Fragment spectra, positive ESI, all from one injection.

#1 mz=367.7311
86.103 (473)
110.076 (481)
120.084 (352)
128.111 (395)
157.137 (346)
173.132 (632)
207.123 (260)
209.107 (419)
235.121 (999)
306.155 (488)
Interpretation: Formula: undetermined. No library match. RT 228 s.

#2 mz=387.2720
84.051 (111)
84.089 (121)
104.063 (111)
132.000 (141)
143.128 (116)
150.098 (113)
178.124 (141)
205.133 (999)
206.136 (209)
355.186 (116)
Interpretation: Ion formula probably C20H36N4NaO2+. A better scan would help confirm this. RT 251 s.

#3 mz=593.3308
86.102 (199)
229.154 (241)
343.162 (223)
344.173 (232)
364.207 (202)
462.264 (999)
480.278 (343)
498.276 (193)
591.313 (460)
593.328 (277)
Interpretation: Ion formula probably C33H45N4O6+. A better scan would help confirm this. (p = 0.56). RT 262 s.
Assigned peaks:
- m/z 229.154 C11H21N2O3+
- m/z 343.162 C14H23N4O6+
- m/z 344.173 C19H24N2O4+•
- m/z 462.264 C29H36NO4+
- m/z 480.278 C32H36N2O2+•
- m/z 498.276 C31H36N3O3+ loss of C2H9NO3
- m/z 593.328 precursor

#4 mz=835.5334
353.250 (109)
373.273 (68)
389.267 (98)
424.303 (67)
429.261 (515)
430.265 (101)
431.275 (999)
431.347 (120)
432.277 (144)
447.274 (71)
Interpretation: Composition C48H76NaO10+; not identified further. A better scan would help confirm this. (p = 0.95). RT 316 s.
Assigned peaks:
- m/z 429.261 C24H38NaO5+

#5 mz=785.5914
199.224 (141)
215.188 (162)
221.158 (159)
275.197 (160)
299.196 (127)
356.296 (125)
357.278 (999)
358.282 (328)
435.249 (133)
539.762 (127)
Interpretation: Composition C48H81O8+; not identified further. A better scan would help confirm this. Much of the strong signal is not assigned to this ion. RT 346 s.

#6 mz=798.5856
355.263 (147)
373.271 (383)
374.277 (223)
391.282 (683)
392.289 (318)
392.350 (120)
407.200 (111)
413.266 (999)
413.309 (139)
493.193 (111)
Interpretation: Ion formula probably C48H80NO8+. This ion alone may not settle the call. RT 364 s.

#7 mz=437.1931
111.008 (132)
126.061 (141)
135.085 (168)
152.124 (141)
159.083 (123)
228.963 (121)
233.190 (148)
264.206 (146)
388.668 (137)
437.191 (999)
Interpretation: Ion formula probably C24H30NaO6+. A better scan would help confirm this. RT 367 s.

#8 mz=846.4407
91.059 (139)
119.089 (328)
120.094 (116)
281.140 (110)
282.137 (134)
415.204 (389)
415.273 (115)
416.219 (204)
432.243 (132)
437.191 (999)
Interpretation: Ion formula probably C48H64NO12+. This ion alone may not settle the call. (p = 0.74). RT 374 s.
Assigned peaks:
- m/z 281.140 C18H19NO2+•
- m/z 415.204 C31H27O+
- m/z 415.273 C25H37NO4+•
- m/z 416.219 C24H32O6+•
- m/z 432.243 C17H38NO11+
- m/z 437.191 C33H25O+

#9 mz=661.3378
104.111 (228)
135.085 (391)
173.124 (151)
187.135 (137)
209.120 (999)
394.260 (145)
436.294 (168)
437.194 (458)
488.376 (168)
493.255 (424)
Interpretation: Ion formula probably C39H49O9+. A better scan would help confirm this. Much of the strong signal is not assigned to this ion. RT 375 s.

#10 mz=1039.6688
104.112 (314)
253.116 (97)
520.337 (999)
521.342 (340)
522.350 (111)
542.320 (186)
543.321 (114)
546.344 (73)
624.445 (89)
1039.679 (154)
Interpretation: Composition C52H101N2O14P2+; not identified further. This ion alone may not settle the call. Much of the strong signal is not assigned to this ion. RT 397 s.

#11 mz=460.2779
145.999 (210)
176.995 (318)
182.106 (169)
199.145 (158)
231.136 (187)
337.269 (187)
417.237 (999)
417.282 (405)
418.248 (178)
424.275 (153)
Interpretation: A weak lead: LPE O-16:1, C21H44NO6P, [M+Na]+. RT 418 s.

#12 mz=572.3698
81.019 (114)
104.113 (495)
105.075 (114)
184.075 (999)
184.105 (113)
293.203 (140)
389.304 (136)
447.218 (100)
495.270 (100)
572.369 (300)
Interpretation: Ion formula probably C30H55NO7P+. (p = 0.88). RT 426 s.
Assigned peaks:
- m/z 81.019 CH5O4+
- m/z 184.075 C12H10NO+
- m/z 389.304 C25H41O3+
- m/z 572.369 precursor

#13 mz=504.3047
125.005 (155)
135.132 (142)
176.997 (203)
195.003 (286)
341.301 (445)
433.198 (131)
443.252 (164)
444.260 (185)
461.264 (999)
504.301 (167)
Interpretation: Likely the lipid LPE 18:0 (C23H48NO7P, [M+Na]+). (p = 0.74). RT 445 s.
Assigned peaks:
- m/z 195.003 C3H9NaO6P+
- m/z 443.252 C21H41NaO6P+ loss of C2H7NO
- m/z 461.264 C21H43NaO7P+ loss of C2H5N
- m/z 504.301 precursor

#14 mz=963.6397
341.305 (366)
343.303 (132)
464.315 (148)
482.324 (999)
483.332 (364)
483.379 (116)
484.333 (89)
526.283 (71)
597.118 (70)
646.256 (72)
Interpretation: Ion formula probably C46H97N2O14P2+. A better scan would help confirm this. (p = 0.71). RT 447 s.
Assigned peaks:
- m/z 341.305 C21H41O3+

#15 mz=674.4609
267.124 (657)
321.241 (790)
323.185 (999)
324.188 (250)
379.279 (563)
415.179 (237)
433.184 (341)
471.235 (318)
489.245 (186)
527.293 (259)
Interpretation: Likely CC(C)(C)c1cc(CCC(=O)OCC(CO)(CO)COC(=O)CCc2cc(C(C)(C)C)c(O)c(C(C)(C)C)c2)cc(C(C)(C)C)c1O (C39H60O8, [M+NH4]+). A better scan would help confirm this. (p = 0.72). RT 519 s.
Candidates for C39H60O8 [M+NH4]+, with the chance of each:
- CC(C)(C)c1cc(CCC(=O)OCC(CO)(CO)COC(=O)CCc2cc(C(C)(C)C)c(O)c(C(C)(C)C)c2)cc(C(C)(C)C)c1O (72%)
- none of these (28%)
Assigned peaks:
- m/z 267.124 C14H19O5+
- m/z 321.241 C20H33O3+
- m/z 323.185 C18H27O5+
- m/z 433.184 C23H29O8+
- m/z 489.245 C27H37O8+

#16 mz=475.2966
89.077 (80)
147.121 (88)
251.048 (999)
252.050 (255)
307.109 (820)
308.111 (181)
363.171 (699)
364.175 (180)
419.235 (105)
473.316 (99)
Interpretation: C28H44O4P+; most likely C28H43O4P as [M+H]+. No structure assigned. A better scan would help confirm this. (p = 0.73). RT 520 s.
Candidates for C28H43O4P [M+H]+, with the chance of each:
- CC(C)(C)CC(C)(C)c1ccc(OP(=O)(O)Oc2ccc(C(C)(C)CC(C)(C)C)cc2)cc1 (31%)
- bis(2,4-ditert-butylphenyl) hydrogen phosphate, CC(C)(C)c1ccc(OP(=O)(O)Oc2ccc(C(C)(C)C)cc2C(C)(C)C)c(C(C)(C)C)c1 (9%)
- bis(4-octylphenyl) hydrogen phosphate, CCCCCCCCc1ccc(OP(=O)(O)Oc2ccc(CCCCCCCC)cc2)cc1 (4%)
- CC(C)(C)CC(C)(C)c1ccccc1OP(=O)(O)Oc1ccccc1C(C)(C)CC(C)(C)C (3%)
- none of these (53%)
Assigned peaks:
- m/z 307.109 C16H20O4P+
- m/z 363.171 C20H28O4P+
- m/z 419.235 C24H36O4P+ loss of C4H8

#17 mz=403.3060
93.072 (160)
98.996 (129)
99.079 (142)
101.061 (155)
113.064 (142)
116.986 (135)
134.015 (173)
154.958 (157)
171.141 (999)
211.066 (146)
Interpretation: Ion formula probably C22H43O6+. A better scan would help confirm this. Much of the strong signal is not assigned to this ion. RT 523 s.

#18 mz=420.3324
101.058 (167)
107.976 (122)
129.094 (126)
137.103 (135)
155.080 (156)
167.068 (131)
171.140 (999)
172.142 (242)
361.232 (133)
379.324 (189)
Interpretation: Ion formula probably C22H46NO6+. A better scan would help confirm this. RT 524 s.

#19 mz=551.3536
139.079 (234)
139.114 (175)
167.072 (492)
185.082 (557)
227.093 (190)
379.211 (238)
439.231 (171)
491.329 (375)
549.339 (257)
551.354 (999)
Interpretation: Composition C29H52NaO8+; not identified further. A better scan would help confirm this. RT 575 s.

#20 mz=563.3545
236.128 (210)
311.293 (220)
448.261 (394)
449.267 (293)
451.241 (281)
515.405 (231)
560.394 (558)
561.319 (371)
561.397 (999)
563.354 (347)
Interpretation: Ion formula probably C30H52NaO8+. A better scan would help confirm this. Much of the strong signal is not assigned to this ion. RT 585 s.

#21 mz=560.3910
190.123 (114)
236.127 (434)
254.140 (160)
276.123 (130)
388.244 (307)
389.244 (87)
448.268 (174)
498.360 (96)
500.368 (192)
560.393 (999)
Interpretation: Ion formula probably C31H55NNaO6+. This ion alone may not settle the call. (p = 0.78). RT 593 s.
Assigned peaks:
- m/z 190.123 C12H16NO+
- m/z 276.123 C15H18NO4+
- m/z 388.244 C21H35NNaO4+
- m/z 448.268 C23H39NNaO6+
- m/z 500.368 C29H51NNaO4+ loss of C2H4O2
- m/z 560.393 precursor

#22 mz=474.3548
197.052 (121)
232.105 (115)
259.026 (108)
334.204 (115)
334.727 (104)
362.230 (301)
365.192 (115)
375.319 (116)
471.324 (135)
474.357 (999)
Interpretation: Ion formula probably C29H48NO4+. A better scan would help confirm this. RT 594 s.

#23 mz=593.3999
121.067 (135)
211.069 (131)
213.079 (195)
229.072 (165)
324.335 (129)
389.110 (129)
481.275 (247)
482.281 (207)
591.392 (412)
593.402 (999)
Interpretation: Ion formula probably C32H58NaO8+. A better scan would help confirm this. RT 616 s.

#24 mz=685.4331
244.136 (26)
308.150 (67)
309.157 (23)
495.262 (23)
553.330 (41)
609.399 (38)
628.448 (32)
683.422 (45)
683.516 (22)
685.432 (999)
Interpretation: Ion formula probably C42H63NaO4P+. This ion alone may not settle the call. RT 626 s.

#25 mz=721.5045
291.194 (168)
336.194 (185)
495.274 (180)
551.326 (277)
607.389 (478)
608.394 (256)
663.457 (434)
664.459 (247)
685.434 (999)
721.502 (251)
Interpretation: Ion formula probably C44H70N2O4P+. This ion alone may not settle the call. RT 627 s.

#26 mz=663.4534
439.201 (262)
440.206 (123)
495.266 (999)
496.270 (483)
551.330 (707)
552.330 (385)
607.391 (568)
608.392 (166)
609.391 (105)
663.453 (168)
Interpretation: Likely Tris(2,4-di-tert-butylphenyl)phosphate, CC(C)(C)c1ccc(OP(=O)(Oc2ccc(C(C)(C)C)cc2C(C)(C)C)Oc2ccc(C(C)(C)C)cc2C(C)(C)C)c(C(C)(C)C)c1 (C42H63O4P, [M+H]+). Likely class: Organic phosphoric acids and derivatives. (p = 0.80). RT 630 s.
Candidates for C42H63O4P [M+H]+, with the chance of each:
- Tris(2,4-di-tert-butylphenyl)phosphate, CC(C)(C)c1ccc(OP(=O)(Oc2ccc(C(C)(C)C)cc2C(C)(C)C)Oc2ccc(C(C)(C)C)cc2C(C)(C)C)c(C(C)(C)C)c1 (80%)
- none of these (20%)
Assigned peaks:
- m/z 439.201 C26H32O4P+
- m/z 495.266 C30H40O4P+
- m/z 551.330 C34H48O4P+
- m/z 607.391 C38H56O4P+ loss of C4H8
- m/z 663.453 precursor

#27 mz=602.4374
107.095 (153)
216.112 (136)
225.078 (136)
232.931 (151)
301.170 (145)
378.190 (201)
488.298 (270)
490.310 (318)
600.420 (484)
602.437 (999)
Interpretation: Ion formula probably C34H61NNaO6+. A better scan would help confirm this. RT 632 s.

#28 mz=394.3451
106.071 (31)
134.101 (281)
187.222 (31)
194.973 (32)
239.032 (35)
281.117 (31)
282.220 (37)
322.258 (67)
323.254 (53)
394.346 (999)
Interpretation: Ion formula probably C28H44N+. A better scan would help confirm this. RT 644 s.

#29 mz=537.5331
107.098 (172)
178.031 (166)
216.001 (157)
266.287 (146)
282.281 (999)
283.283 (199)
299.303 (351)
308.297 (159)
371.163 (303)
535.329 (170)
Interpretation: Ion formula probably C34H69N2O2+. A better scan would help confirm this. Much of the strong signal is not assigned to this ion. RT 655 s.

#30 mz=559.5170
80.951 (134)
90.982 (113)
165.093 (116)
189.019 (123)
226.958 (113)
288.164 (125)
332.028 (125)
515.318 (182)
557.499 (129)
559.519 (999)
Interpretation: Ion formula probably C34H68N2NaO2+. This ion alone may not settle the call. RT 659 s.

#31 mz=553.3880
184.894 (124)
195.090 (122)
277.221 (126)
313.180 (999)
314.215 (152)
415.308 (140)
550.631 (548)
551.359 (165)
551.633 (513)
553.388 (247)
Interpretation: Ion formula probably C33H54NaO5+. A better scan would help confirm this. Much of the strong signal is not assigned to this ion. RT 669 s.

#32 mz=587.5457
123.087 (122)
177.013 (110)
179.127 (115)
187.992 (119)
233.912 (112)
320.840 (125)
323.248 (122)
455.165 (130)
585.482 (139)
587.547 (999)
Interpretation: Ion formula probably C36H72N2NaO2+. This ion alone may not settle the call. Much of the strong signal is not assigned to this ion. RT 669 s.

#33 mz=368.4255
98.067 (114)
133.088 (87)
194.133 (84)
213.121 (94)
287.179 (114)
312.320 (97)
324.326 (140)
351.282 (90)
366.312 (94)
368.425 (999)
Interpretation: Ion formula probably C25H54N+. A better scan would help confirm this. RT 675 s.

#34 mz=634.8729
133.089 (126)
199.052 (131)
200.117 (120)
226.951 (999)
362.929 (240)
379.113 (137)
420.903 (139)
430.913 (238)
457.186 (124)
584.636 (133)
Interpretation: Likely inorganic or metal-containing ion. A better scan would help confirm this. (p = 0.78). RT 791 s.

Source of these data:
Source: Mus musculus
Instrument: maXis
Method: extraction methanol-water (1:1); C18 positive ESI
Health: healthy
Extract: methanol-water (1:1)
Genotype: specific pathogen free
Sex: female
Project: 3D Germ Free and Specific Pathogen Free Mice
Keywords: mouse
